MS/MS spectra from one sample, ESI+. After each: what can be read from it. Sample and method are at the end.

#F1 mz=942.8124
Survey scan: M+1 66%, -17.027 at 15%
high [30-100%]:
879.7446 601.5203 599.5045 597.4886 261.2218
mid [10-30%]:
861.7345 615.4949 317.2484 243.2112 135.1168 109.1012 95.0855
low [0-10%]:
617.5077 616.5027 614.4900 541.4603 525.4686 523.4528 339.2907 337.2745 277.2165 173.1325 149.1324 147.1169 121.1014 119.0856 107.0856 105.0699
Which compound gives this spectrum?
C59H108NO7+; most likely C59H104O7 as [M+NH4]+. No structure assigned. Estimated probability 0.82. It comes off at 10.2 min. Energy setting: 35.

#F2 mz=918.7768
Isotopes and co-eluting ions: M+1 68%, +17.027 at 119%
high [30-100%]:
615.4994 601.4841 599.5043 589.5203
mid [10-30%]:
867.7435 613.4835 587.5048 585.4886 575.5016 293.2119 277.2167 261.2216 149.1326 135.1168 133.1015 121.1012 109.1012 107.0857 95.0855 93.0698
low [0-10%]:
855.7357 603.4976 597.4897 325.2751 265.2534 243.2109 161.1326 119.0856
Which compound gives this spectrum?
Tentative composition C56H104NO8+. It comes off at 10.2 min. Energy setting: 35.

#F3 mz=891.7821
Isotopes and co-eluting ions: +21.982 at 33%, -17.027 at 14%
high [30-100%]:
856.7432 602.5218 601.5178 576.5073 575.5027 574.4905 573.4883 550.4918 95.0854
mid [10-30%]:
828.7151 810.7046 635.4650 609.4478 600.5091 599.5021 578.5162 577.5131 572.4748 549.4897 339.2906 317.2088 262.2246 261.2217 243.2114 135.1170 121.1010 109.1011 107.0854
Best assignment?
Tentative composition C55H104NO7+. What was isolated is the M+1 isotope of that ion. It comes off at 10.2 min. Energy setting: 35.

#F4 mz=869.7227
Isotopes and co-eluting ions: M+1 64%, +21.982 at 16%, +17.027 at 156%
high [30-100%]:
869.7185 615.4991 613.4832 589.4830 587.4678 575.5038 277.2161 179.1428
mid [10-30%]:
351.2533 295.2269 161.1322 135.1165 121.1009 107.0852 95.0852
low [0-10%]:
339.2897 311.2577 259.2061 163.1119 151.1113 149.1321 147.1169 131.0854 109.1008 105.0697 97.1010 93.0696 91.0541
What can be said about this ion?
Tentative composition C53H98NaO7+. It comes off at 10.2 min. Energy setting: 35.

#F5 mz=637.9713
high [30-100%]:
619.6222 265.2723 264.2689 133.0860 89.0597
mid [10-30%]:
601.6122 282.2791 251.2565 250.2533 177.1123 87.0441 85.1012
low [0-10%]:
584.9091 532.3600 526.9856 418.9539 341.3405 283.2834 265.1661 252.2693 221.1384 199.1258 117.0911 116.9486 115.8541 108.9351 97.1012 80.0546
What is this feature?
Low-mass fragments fit 89.0597 C4H9O2+, 87.0441 C4H7O2+, 85.1012 C6H13+. The spectrum may be mixed. It comes off at 10.2 min. Energy setting: 35.

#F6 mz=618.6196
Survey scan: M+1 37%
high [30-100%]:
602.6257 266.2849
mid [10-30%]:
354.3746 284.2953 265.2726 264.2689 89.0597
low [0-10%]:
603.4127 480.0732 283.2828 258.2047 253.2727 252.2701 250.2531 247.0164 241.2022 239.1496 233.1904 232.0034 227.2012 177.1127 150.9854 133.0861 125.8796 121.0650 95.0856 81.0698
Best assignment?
Tentative composition C41H80NO2+. Estimated probability 0.59. It comes off at 10.2 min. Energy setting: 35.

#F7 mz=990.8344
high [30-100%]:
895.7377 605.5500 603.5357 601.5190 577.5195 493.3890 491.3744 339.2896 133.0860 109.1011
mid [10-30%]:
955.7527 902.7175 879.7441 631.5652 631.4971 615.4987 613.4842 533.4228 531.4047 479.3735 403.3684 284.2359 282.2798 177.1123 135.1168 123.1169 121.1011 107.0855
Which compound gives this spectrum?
Low-mass fragments fit 123.1169 C9H15+, 109.1011 C8H13+, 107.0855 C8H11+. It comes off at 10.3 min. Energy setting: 35.

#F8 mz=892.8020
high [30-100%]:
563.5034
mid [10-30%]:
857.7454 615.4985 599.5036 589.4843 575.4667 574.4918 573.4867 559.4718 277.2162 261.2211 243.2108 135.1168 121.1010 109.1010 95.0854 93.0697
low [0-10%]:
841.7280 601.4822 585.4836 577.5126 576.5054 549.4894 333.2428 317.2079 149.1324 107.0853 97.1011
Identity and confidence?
C55H106NO7+; most likely C55H102O7 as [M+NH4]+. No structure assigned. Estimated probability 0.80. The spectrum may be mixed. It comes off at 10.3 min. Energy setting: 35.

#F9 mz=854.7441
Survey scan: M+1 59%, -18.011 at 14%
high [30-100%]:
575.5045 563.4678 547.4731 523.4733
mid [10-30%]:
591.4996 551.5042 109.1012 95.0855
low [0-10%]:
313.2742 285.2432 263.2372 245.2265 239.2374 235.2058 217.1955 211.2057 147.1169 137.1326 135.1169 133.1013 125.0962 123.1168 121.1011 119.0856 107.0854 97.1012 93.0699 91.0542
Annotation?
Low-mass fragments fit 123.1168 C9H15+, 109.1012 C8H13+, 95.0855 C7H11+. It comes off at 10.3 min. Energy setting: 35.

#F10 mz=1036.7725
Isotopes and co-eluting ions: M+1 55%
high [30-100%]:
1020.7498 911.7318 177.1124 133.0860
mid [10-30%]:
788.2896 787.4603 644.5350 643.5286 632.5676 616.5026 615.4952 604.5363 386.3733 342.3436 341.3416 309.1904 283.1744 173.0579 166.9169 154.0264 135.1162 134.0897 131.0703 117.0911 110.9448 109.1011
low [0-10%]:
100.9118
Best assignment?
Tentative composition C52H110NO18+. This scan alone may not settle the call. It comes off at 10.3 min. Energy setting: 35.

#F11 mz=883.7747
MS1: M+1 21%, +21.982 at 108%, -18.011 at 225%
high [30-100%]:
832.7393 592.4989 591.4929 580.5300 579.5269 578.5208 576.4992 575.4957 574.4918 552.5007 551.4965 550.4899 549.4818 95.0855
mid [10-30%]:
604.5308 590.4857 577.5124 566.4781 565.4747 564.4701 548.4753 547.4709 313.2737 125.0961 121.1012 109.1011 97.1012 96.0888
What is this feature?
Low-mass fragments fit 109.1011 C8H13+, 97.1012 C7H13+, 95.0855 C7H11+. It comes off at 10.3 min. Energy setting: 35.

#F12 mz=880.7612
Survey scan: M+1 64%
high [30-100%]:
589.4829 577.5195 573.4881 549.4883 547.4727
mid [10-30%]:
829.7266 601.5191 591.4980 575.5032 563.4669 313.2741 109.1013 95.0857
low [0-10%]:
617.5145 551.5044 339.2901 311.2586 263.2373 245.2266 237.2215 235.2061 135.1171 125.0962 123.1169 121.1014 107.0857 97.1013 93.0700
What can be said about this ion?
C53H102NO8+; most likely C53H98O8 as [M+NH4]+. No structure assigned. Class: Glycerolipids. Estimated probability 0.92. It comes off at 10.3 min. Energy setting: 35.

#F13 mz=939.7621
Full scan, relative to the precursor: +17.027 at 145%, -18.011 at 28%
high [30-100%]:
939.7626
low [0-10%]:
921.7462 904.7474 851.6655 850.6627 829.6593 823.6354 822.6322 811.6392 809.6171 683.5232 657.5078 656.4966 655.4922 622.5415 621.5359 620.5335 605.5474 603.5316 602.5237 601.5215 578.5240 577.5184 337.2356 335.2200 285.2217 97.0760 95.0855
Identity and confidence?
Tentative composition C57H104NaO8+. It comes off at 10.3 min. Energy setting: 35.

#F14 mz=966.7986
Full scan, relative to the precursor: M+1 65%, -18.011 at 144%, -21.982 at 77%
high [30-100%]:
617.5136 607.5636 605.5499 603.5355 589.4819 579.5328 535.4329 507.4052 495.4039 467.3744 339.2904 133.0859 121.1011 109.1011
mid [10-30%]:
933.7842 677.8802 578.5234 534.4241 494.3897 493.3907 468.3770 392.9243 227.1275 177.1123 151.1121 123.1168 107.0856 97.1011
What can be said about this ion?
Low-mass fragments fit 109.1011 C8H13+, 107.0856 C8H11+, 97.1011 C7H13+. It comes off at 10.3 min. Energy setting: 35.

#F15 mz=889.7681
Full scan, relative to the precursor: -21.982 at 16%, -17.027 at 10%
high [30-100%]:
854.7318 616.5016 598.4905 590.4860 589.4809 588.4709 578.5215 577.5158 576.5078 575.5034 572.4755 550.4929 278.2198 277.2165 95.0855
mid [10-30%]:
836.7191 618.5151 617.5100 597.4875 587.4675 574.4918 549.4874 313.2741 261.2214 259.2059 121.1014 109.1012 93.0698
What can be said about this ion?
Tentative composition C55H102NO7+. What was isolated is the M+1 isotope of that ion. It comes off at 10.3 min. Energy setting: 35.

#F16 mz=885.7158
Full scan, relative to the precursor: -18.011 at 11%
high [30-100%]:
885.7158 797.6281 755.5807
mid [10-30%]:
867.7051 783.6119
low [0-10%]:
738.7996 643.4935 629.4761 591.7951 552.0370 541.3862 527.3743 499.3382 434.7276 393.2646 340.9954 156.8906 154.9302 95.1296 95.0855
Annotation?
Tentative composition C53H98NaO8+. It comes off at 10.4 min. Energy setting: 35.

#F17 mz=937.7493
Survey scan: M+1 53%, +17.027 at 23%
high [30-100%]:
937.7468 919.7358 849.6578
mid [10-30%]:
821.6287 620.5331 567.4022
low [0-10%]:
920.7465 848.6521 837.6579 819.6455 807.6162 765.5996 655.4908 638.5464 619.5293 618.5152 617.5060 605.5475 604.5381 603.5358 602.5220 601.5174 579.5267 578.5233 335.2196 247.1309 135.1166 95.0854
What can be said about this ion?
Tentative composition C57H102NaO8+. It comes off at 10.4 min. Energy setting: 35.

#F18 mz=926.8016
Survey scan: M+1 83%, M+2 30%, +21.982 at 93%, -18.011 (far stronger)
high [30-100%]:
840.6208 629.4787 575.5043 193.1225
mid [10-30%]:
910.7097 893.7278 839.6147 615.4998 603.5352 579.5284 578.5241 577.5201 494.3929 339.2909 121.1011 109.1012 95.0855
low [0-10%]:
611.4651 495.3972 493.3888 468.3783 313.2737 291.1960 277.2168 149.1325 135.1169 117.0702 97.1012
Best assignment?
Low-mass fragments fit 149.1325 C11H17+, 109.1012 C8H13+, 95.0855 C7H11+. It comes off at 10.4 min. Energy setting: 35.

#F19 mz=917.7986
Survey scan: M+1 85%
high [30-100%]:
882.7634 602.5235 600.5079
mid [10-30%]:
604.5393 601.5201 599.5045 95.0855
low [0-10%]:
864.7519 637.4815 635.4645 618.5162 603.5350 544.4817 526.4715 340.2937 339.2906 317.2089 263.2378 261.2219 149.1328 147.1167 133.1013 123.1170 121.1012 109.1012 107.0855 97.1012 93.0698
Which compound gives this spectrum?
Tentative composition C57H106NO7+. It comes off at 10.4 min. Energy setting: 35.

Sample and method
Sample origin: Homo sapiens
Mass spectrometer: Obitrap ID-X Tribrid
Run details: material: tibial bone; method: reversed-phase C18, positive ESI, lipidomics; time: 2-10 days (fresh, pre-placement); decomposition stage: Fresh; clinical group: deceased body donor
Study: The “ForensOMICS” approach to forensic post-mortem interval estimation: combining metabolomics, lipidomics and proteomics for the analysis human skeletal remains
